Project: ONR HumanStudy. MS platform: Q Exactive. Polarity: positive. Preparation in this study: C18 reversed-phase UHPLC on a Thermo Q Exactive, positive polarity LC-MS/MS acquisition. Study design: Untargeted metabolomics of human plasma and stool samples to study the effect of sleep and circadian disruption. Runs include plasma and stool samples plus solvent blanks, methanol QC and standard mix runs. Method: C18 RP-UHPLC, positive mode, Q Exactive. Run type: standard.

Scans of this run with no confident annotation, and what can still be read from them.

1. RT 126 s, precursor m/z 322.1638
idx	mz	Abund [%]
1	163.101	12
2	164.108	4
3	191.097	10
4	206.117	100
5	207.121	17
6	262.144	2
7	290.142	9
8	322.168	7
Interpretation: Tentative composition C17H24NO5+.
Peak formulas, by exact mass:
  206.117 = C12H16NO2+ loss of C5H8O3
  322.168 = C17H24NO5+ (precursor)

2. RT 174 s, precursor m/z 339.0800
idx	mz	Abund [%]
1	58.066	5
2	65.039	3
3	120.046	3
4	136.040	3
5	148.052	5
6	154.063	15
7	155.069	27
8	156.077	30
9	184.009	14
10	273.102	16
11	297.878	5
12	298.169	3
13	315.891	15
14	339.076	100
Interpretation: No formula scored well. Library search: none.

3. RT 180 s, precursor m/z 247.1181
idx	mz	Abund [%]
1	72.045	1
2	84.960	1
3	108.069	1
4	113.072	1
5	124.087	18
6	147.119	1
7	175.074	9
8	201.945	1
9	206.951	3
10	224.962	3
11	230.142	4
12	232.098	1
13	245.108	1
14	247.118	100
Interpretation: Tentative formulas, best first: C12H15N4O2+, score 0.15. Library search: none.
